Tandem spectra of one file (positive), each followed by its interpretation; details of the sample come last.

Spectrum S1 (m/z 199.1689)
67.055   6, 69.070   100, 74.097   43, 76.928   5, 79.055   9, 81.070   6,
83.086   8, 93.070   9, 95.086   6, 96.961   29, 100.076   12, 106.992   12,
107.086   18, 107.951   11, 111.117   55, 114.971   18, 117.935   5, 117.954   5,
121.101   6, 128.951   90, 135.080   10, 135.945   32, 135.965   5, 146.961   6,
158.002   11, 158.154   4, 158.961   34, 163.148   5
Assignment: By mass alone: 111.117 C8H15+, 95.086 C7H11+. Elutes at 1885 s.

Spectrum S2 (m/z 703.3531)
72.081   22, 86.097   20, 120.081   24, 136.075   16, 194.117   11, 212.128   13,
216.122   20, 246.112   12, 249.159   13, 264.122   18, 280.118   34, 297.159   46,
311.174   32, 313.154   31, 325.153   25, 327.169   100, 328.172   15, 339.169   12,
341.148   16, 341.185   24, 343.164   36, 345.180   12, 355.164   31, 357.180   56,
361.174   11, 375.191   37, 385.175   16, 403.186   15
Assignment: By mass alone: 136.075 C8H10NO+, 120.081 C8H10N+. Elutes at 1894 s.

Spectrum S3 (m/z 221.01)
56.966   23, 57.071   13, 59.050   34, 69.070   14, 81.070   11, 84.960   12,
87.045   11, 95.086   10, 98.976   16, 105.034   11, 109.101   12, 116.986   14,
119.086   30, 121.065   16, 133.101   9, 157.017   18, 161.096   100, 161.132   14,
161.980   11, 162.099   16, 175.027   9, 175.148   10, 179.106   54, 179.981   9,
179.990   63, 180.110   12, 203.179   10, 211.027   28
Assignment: Not annotated. Elutes at 1895 s.

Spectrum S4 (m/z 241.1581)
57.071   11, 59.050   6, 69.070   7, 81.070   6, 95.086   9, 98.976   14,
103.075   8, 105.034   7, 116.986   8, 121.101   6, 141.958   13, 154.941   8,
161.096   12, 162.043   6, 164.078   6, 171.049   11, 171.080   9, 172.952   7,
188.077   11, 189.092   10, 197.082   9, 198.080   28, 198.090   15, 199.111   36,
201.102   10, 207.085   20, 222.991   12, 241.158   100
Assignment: By mass alone: 171.080 C12H11O+, 95.086 C7H11+. Elutes at 1900 s.

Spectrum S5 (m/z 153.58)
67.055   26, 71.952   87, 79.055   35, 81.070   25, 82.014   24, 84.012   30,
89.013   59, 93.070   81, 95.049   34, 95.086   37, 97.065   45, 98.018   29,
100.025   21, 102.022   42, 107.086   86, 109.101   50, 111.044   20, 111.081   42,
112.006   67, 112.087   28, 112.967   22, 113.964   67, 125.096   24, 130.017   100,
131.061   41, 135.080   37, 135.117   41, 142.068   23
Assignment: Unassigned. Elutes at 1898 s.

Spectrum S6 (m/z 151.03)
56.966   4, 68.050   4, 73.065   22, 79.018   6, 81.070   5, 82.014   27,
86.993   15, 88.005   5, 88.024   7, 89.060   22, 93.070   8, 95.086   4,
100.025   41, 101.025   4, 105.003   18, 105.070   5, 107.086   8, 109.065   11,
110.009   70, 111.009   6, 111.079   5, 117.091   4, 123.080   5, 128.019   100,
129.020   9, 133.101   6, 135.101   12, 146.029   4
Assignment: Unassigned. Elutes at 1893 s.

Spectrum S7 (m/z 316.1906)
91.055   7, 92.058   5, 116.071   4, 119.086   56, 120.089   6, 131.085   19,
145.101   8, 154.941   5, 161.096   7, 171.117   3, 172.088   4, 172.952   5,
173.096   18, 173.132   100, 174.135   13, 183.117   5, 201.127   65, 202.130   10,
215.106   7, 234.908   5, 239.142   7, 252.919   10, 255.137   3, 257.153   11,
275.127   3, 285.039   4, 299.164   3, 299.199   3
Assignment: By mass alone: 173.132 C13H17+, 145.101 C11H13+, 131.085 C10H11+, 119.086 C9H11+. Elutes at 1895 s.

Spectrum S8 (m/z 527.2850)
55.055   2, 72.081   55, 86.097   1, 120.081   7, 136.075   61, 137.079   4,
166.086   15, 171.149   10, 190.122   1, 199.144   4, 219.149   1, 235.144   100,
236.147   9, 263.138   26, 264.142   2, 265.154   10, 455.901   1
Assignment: By mass alone: 171.149 C9H19N2O+, 136.075 C8H10NO+, 120.081 C8H10N+. Elutes at 1887 s.

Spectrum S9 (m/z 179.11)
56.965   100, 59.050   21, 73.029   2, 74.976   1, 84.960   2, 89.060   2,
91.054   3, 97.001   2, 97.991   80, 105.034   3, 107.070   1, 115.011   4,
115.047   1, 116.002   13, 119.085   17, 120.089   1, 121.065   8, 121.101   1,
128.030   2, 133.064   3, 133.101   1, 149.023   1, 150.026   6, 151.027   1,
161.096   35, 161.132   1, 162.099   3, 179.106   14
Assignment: No confident match or formula. Elutes at 1888 s.

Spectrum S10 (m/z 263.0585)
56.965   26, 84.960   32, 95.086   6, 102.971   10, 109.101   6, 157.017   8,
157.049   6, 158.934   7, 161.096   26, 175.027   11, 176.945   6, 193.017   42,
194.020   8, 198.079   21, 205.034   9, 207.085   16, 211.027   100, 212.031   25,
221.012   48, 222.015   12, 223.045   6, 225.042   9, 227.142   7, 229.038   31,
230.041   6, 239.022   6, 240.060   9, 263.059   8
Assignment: Reads as metal adduct ion. Estimated probability 0.59. Elutes at 1895 s.

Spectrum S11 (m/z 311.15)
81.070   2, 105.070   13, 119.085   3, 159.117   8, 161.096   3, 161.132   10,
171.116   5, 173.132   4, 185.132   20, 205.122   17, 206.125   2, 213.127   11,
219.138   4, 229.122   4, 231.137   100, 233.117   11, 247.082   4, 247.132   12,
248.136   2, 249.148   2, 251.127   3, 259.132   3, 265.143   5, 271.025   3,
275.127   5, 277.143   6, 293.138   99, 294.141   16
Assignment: By mass alone: 171.116 C13H15+, 161.132 C12H17+, 159.117 C12H15+, 105.070 C8H9+. Elutes at 1895 s.

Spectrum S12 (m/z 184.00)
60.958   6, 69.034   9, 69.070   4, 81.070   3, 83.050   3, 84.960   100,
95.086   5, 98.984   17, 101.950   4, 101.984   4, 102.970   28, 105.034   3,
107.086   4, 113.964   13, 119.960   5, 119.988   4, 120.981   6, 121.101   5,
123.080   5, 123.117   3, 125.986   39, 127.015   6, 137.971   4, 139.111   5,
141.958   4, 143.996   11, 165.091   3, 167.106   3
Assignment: No confident match or formula. Elutes at 1887 s.

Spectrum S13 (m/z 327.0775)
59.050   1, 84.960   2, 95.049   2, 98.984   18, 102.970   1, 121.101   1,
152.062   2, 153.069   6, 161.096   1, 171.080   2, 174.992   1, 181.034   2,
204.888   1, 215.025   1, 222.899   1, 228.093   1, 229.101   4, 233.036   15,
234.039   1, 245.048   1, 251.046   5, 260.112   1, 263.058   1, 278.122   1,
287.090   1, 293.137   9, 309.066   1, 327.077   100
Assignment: Reads as calcium adduct ion (CaC10H22NO6Cl+). Estimated probability 0.53. Elutes at 1891 s.

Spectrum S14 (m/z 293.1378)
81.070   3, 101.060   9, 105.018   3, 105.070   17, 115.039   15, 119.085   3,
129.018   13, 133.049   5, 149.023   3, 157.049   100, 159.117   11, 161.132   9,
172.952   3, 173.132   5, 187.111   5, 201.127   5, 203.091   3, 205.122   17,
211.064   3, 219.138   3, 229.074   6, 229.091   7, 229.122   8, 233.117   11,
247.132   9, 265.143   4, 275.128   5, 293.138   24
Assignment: By mass alone: 161.132 C12H17+, 159.117 C12H15+, 157.049 C7H9O4+, 133.049 C5H9O4+, 129.018 C5H5O4+, 115.039 C5H7O3+, 105.070 C8H9+, 101.060 C5H9O2+. Elutes at 1884 s.

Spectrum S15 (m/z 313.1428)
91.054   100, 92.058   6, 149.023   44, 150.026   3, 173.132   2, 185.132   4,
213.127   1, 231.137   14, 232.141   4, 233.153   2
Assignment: By mass alone: 91.054 C7H7+. Elutes at 1891 s.

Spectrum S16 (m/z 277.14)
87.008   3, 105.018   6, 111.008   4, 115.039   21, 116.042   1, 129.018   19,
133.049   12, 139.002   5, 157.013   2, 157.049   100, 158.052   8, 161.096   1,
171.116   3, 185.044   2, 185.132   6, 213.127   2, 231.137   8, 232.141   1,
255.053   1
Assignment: By mass alone: 157.049 C7H9O4+, 133.049 C5H9O4+, 129.018 C5H5O4+, 115.039 C5H7O3+, 105.018 C3H5O4+. Elutes at 1892 s.

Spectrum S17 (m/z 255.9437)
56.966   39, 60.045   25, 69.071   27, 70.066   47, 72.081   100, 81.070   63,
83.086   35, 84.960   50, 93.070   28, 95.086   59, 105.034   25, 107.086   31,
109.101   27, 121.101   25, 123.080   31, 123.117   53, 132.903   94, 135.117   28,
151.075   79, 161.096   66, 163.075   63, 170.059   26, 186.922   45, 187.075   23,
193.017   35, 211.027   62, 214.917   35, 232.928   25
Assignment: Not annotated. Elutes at 1896 s.

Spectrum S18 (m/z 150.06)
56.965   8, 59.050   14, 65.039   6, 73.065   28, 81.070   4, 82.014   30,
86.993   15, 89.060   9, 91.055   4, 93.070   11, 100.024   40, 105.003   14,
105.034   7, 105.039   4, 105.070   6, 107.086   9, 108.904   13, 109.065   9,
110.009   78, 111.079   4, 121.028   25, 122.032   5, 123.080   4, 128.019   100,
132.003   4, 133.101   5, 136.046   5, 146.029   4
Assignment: By mass alone: 89.060 C4H9O2+. Elutes at 1892 s.

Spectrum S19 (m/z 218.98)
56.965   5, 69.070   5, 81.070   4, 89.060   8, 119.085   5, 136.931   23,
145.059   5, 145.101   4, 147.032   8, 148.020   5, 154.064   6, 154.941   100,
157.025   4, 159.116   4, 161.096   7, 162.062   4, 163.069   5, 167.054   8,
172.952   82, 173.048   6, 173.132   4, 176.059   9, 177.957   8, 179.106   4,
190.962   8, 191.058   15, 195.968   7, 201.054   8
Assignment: No annotation. Elutes at 1887 s.

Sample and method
Species: Aspergillus wentii
Mass spectrometer: Q Exactive
Data set: FAC-MS A terreus
